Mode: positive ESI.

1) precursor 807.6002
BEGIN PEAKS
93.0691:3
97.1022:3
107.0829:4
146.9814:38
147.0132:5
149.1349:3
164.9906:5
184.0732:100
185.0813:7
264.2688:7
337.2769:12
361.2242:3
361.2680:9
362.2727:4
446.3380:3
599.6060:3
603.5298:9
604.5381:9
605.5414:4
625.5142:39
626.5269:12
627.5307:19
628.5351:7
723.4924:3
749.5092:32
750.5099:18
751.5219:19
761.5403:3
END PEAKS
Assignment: A weak lead: SM 41:6;O3, C46H83N2O7P, [M+H]+. It comes off at 642 s.
Peak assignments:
604.5381 = C35H75NO4P+
626.5269 = C44H68NO+
627.5307 = C41H71O4+

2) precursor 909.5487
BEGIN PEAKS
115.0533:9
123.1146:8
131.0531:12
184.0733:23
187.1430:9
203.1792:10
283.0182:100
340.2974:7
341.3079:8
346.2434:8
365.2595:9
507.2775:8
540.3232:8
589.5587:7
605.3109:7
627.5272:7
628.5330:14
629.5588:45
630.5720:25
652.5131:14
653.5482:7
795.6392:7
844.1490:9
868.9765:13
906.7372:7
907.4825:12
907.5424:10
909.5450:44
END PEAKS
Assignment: Ion C47H83NaO13P+, likely [M+Na]+ of C47H83O13P; structure open. Likely class: Glycerophospholipids. A better scan would help confirm this. It comes off at 483 s.
Peak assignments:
115.0533 = C9H7+
203.1792 = C15H23+
283.0182 = C6H13NaO9P+
627.5272 = C39H72NaO4+
630.5720 = C45H74O+•
653.5482 = C43H73O4+

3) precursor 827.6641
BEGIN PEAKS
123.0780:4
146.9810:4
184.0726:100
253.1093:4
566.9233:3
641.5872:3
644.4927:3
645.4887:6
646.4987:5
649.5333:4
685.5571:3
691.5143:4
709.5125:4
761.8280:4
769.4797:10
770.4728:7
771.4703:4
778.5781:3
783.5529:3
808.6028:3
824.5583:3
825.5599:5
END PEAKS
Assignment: Best ion formula, uncertain: C47H92N2O7P+. It comes off at 748 s.

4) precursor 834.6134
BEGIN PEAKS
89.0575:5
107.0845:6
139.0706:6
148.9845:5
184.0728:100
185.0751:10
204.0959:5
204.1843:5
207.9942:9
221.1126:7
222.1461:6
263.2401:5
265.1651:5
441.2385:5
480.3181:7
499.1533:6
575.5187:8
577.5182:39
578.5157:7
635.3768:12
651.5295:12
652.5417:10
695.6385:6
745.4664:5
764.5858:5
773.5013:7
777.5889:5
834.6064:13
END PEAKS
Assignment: Best ion formula, uncertain: C47H90KNO6P+. This ion alone may not settle the call. It comes off at 462 s.
Peak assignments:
107.0845 = C8H11+
777.5889 = C45H87KO5P+
834.6064 = C47H90KNO6P+ (precursor)

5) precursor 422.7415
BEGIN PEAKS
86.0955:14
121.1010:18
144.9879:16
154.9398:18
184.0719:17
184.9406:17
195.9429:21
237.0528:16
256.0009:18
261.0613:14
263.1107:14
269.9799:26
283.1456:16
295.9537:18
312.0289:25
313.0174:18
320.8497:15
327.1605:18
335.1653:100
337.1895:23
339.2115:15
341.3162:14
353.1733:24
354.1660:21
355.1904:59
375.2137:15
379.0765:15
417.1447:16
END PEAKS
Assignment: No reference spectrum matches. No confident formula. Low-mass fragments fit 121.1010 C9H13+, 86.0955 C5H12N+. It comes off at 806 s.

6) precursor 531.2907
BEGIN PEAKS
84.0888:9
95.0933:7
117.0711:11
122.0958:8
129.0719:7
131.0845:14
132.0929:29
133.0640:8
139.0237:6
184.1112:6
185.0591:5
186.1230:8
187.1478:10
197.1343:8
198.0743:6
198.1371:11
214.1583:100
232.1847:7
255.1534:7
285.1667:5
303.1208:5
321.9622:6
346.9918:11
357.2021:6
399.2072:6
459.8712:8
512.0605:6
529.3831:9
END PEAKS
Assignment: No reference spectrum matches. No confident formula. Low-mass fragments fit 131.0845 C10H11+, 122.0958 C8H12N+. It comes off at 357 s.

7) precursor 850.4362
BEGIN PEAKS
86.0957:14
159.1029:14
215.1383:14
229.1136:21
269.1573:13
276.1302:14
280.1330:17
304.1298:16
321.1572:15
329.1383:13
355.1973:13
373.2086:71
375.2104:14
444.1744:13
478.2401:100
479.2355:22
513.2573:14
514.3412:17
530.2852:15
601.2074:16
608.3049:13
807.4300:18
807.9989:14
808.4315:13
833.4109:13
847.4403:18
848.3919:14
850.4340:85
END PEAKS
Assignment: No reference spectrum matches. No confident formula. Mass differences fit HNCO to 807.4300. Low-mass fragments fit 86.0957 C5H12N+. It comes off at 186 s.

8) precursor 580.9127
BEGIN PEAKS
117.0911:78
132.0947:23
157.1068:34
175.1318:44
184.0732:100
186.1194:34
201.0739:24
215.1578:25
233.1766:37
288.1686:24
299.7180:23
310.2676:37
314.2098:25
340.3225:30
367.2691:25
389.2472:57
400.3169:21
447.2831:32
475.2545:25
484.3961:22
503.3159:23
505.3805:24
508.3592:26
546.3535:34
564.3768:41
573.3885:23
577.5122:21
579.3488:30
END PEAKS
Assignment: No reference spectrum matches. No confident formula. Low-mass fragments fit 157.1068 C6H13N4O+, 117.0911 C6H13O2+. It comes off at 488 s.

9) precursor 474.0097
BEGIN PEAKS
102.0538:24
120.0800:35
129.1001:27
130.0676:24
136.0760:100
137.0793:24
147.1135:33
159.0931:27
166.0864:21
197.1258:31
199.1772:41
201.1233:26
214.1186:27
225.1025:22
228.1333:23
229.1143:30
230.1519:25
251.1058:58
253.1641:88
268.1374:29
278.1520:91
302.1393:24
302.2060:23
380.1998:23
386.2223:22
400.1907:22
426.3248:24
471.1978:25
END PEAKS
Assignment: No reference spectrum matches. No confident formula. Low-mass fragments fit 120.0800 C8H10N+, 102.0538 C4H8NO2+. Possible markers: 120.0800 (phenylalanine immonium). It comes off at 254 s.

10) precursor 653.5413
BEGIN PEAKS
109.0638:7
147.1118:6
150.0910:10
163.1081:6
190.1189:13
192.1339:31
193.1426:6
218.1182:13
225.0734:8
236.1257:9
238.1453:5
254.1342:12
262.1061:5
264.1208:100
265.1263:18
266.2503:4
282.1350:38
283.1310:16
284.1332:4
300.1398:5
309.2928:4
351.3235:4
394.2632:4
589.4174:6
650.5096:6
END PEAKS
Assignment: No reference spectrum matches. No confident formula. Low-mass fragments fit 150.0910 C9H12NO+, 147.1118 C6H15N2O2+. It comes off at 689 s.

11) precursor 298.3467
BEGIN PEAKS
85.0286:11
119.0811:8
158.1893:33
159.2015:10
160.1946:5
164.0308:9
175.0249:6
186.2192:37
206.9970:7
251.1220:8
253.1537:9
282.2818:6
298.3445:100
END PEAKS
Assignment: Best ion formula, uncertain: C20H44N+. A better scan would help confirm this. It comes off at 450 s.

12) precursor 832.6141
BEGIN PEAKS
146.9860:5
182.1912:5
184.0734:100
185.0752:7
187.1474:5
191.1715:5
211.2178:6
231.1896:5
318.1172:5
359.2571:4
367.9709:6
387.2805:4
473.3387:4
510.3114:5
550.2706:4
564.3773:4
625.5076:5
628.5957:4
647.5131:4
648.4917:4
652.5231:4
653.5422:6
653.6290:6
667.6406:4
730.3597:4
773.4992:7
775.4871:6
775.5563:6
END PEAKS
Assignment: Best ion formula, uncertain: C47H88NNaO7P+. This ion alone may not settle the call. It comes off at 627 s.

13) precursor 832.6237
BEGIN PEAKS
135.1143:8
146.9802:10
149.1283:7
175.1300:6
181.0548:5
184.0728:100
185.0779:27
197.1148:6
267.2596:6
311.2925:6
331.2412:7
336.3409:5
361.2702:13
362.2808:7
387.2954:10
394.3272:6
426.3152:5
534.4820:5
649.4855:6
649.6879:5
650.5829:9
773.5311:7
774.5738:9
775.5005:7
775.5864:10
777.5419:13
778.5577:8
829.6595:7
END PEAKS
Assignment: Best ion formula, uncertain: C49H87NO7P+. A better scan would help confirm this. It comes off at 631 s.
Peak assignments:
311.2925 = C20H39O2+
331.2412 = C25H31+
361.2702 = C23H37O3+
426.3152 = C31H40N+
774.5738 = C46H81NO6P+

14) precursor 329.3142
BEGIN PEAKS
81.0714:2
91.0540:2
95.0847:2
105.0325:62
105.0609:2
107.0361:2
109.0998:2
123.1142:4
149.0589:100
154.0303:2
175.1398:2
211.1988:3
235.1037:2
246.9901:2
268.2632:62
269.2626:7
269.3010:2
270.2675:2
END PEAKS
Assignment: Best ion formula, uncertain: C19H41N2O2+. It comes off at 386 s.

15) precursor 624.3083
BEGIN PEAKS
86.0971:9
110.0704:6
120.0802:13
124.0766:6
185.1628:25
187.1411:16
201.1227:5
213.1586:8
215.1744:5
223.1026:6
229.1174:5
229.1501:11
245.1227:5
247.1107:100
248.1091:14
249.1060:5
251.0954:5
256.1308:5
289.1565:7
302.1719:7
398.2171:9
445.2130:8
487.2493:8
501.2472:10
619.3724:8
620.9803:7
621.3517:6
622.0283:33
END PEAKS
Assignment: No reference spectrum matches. No confident formula. Low-mass fragments fit 120.0802 C8H10N+, 110.0704 C5H8N3+. It comes off at 280 s.

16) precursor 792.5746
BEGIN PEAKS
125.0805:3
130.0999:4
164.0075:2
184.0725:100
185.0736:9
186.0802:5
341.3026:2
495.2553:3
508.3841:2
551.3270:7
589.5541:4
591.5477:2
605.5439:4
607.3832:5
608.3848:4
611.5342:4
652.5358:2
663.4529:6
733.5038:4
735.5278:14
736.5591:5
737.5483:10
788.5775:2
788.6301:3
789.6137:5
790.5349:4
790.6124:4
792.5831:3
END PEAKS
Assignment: A weak lead: PS 36:0, C42H82NO10P, [M+H]+. It comes off at 784 s.
Peak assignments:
589.5541 = C39H73O3+
663.4529 = C35H68O9P+

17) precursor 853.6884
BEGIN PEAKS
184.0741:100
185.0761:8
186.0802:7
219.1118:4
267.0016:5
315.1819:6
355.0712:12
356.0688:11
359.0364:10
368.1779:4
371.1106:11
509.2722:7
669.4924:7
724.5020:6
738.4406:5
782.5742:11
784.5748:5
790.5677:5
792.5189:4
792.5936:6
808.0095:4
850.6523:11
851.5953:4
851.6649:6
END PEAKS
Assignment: A weak lead: PC O-42:4, C50H94NO7P, [M+H]+. What was isolated is the M+1 isotope of that ion. It comes off at 687 s.

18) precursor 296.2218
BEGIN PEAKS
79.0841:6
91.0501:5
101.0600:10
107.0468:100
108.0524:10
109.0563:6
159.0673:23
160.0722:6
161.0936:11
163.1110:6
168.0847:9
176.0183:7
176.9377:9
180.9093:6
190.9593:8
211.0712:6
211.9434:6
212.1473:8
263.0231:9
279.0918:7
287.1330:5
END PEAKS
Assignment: Best ion formula, uncertain: C17H30NO3+. A better scan would help confirm this. Some main peaks are unassigned, so the spectrum may be mixed. It comes off at 391 s.

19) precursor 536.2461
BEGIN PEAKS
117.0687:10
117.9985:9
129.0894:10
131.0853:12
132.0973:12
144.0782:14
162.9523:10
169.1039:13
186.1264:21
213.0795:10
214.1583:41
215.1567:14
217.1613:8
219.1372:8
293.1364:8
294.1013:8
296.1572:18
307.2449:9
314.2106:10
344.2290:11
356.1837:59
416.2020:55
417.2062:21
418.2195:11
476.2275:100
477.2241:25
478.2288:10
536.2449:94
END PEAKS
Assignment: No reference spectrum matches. No confident formula. Mass differences fit C6H12O6 to 356.1837. Low-mass fragments fit 131.0853 C10H11+, 117.0687 C9H9+. It comes off at 357 s.

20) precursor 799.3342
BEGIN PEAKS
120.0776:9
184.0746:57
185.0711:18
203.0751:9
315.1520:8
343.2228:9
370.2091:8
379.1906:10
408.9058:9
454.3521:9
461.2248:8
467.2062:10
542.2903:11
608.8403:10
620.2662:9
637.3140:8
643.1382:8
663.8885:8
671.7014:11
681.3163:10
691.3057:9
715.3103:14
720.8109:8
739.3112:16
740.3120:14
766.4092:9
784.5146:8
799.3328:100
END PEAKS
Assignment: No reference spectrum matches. No confident formula. Mass differences fit C2H4O2 to 739.3112. It comes off at 377 s.

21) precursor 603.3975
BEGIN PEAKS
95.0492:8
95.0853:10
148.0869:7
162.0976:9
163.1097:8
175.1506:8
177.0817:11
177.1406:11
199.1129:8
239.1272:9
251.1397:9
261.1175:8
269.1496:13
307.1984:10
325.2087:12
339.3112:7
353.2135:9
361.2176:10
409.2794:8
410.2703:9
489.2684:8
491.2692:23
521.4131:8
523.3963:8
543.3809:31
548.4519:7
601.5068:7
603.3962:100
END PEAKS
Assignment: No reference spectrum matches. No confident formula. Low-mass fragments fit 95.0853 C7H11+, 95.0492 C6H7O+. It comes off at 528 s.

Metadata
Sample origin: Homo sapiens
MS platform: maXis
Preparation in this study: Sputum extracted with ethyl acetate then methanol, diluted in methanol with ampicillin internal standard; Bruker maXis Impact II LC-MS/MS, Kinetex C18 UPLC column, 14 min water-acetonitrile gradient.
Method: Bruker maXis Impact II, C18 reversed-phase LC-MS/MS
Extract: ethyl acetate and methanol
Material: sputum
Clinical group: cystic fibrosis
Project: Longitudinal CF Sputum Samples
Accession: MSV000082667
